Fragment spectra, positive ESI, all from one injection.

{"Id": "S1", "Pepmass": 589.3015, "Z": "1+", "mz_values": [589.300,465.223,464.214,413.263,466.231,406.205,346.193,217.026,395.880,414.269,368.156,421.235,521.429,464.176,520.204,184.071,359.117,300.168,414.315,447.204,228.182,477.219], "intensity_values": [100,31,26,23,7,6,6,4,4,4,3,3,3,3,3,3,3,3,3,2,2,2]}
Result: Best ion formula, uncertain: C33H41N4O6+. This spectrum alone may not be enough to confirm it.

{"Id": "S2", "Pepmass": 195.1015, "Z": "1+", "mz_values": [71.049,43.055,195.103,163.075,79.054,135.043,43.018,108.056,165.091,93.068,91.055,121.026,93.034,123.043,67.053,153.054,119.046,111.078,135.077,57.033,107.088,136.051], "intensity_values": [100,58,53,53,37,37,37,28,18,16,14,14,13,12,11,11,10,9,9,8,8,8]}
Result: Mass differences fit CH2O to 165.091, CH4O to 163.075, C3H6 to 153.054. Low-mass fragments fit 165.091 C10H13O2+, 153.054 C8H9O3+, 93.034 C6H5O+, 79.054 C6H7+, 71.049 C4H7O+, 57.033 C3H5O+, 43.018 C2H3O+. No formula scored well. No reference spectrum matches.

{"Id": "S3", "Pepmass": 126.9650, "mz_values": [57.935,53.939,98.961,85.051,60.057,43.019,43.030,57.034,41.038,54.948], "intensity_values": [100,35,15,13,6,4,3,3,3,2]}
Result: Likely inorganic or metal-containing ion. (p = 0.80).

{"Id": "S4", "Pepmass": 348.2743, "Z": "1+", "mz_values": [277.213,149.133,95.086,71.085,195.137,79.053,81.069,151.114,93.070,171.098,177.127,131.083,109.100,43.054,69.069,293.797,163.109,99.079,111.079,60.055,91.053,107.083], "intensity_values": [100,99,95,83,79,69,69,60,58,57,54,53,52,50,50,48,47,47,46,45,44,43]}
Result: Best ion formula, uncertain: C18H38NO5+.

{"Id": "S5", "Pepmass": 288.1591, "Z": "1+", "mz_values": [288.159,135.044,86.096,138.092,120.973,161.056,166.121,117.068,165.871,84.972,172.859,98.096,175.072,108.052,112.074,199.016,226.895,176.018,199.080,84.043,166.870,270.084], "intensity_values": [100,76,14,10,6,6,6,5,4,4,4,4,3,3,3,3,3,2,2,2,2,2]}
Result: Low-mass fragments fit 86.096 C5H12N+. Formula candidates: C17H22NO3+ (30% of fragment height). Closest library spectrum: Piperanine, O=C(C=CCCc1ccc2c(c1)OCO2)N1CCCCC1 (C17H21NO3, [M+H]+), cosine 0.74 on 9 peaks; too weak to name it.

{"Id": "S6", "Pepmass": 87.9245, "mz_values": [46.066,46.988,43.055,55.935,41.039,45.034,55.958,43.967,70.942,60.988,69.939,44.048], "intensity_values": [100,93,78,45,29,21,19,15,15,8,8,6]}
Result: No formula scored well. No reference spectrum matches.

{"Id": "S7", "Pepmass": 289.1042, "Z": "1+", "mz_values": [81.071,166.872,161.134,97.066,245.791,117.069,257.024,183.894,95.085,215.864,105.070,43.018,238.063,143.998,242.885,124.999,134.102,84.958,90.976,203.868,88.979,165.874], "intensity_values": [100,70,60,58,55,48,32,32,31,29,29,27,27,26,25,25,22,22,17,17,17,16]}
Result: Low-mass fragments fit 105.070 C8H9+, 95.085 C7H11+, 43.018 C2H3O+. No formula scored well. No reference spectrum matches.

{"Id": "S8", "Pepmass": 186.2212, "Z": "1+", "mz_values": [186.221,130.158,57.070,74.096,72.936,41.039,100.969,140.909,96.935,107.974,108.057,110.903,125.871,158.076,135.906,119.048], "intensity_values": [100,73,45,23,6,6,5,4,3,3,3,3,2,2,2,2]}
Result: Best ion formula, uncertain: C12H28N+. This spectrum alone may not be enough to confirm it. (p = 0.61).
Peaks:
186.221: precursor
130.158: C8H20N+ loss of C4H8
74.096: C4H12N+
57.070: C4H9+
41.039: C3H5+

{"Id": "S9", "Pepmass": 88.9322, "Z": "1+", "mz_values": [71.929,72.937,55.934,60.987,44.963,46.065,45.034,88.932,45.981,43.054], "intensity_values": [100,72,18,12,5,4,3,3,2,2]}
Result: Likely inorganic or metal-containing ion. (p = 0.80).

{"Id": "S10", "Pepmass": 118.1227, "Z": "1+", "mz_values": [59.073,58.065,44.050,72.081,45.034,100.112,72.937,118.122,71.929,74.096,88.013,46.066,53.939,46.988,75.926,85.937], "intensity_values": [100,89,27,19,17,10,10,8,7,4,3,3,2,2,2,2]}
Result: Likely N,N-Diethylethanolamine, CCN(CC)CCO (C6H15NO, [M+H]+). (p = 0.79).
Chance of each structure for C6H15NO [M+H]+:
N,N-Diethylethanolamine, CCN(CC)CCO, p=0.79
something else, p=0.21
Peaks:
118.122: precursor
100.112: C6H14N+ loss of H2O
72.081: C4H10N+ loss of C2H6O
58.065: C3H8N+ loss of C3H8O
45.034: C2H5O+ loss of C4H11N
44.050: C2H6N+ loss of C4H10O

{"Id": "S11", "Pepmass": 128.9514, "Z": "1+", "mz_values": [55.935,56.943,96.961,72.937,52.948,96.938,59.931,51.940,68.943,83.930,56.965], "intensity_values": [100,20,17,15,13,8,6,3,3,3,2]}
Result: Likely inorganic or metal-containing ion. (p = 0.80).

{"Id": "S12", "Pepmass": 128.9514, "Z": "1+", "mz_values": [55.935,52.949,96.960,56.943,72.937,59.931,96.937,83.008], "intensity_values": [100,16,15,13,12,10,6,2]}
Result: Likely inorganic or metal-containing ion. (p = 0.80).

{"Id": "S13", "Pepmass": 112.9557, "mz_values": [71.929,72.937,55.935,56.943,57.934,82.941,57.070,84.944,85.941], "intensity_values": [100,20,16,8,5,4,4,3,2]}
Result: Likely inorganic or metal-containing ion. (p = 0.80).

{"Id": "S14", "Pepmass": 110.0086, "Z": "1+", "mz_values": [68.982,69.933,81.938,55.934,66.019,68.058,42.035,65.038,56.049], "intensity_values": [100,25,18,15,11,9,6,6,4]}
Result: Likely inorganic or metal-containing ion. (p = 0.80).

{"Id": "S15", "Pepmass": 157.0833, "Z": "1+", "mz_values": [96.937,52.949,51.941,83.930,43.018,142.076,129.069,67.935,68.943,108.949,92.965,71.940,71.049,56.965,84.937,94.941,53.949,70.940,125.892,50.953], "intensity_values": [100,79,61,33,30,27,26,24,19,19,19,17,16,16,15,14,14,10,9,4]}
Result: Likely inorganic or metal-containing ion. (p = 0.80).

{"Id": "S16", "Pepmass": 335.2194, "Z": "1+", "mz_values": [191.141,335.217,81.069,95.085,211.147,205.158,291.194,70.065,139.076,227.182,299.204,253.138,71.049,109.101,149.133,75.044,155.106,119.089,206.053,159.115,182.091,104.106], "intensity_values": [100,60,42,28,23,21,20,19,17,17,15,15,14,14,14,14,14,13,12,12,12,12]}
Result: Low-mass fragments fit 139.076 C8H11O2+, 109.101 C8H13+, 104.106 C5H14NO+, 95.085 C7H11+, 81.069 C6H9+, 75.044 C3H7O2+, 71.049 C4H7O+, 70.065 C4H8N+. No formula scored well. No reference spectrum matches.

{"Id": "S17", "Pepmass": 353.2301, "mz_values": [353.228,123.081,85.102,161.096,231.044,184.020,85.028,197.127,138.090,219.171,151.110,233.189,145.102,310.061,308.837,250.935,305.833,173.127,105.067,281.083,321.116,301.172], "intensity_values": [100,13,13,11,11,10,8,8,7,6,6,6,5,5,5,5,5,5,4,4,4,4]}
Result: Low-mass fragments fit 123.081 C8H11O+, 85.028 C4H5O2+. No formula scored well. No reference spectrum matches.

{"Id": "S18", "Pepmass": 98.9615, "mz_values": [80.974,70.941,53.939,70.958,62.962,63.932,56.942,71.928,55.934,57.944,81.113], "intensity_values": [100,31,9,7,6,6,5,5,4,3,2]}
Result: Likely inorganic or metal-containing ion. (p = 0.80).

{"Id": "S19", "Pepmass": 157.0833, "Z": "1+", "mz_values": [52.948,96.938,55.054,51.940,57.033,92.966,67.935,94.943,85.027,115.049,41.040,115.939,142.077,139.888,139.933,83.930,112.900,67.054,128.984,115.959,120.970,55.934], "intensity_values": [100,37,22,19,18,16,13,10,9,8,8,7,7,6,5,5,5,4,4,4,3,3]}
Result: No formula scored well. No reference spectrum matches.

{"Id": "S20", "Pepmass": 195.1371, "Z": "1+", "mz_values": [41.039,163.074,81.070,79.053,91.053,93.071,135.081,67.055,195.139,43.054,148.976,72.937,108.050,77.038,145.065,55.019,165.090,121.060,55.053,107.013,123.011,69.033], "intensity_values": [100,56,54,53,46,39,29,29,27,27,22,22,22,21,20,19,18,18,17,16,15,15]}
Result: Best ion formula, uncertain: C12H19O2+. (p = 0.77).
Peaks:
195.139: precursor
165.090: C10H13O2+ loss of C2H6
135.081: C9H11O+ loss of C3H8O
91.053: C7H7+
81.070: C6H9+
79.053: C6H7+
77.038: C6H5+
69.033: C4H5O+
67.055: C5H7+
55.019: C3H3O+
43.054: C3H7+
41.039: C3H5+

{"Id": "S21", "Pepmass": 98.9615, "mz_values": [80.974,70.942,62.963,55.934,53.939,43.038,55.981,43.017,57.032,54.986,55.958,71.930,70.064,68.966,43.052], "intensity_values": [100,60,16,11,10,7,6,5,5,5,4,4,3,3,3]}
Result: Likely inorganic or metal-containing ion. (p = 0.80).

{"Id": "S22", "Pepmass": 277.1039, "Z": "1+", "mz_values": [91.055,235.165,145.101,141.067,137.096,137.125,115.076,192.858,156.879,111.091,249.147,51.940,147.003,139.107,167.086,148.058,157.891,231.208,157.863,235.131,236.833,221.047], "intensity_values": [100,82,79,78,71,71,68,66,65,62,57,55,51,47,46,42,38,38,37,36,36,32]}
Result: Low-mass fragments fit 145.101 C11H13+, 137.096 C9H13O+, 111.091 C6H11N2+. No formula scored well. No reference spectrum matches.

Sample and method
Organism: Homo sapiens
Acquired on: 6545 Q-TOF LC/MS
Data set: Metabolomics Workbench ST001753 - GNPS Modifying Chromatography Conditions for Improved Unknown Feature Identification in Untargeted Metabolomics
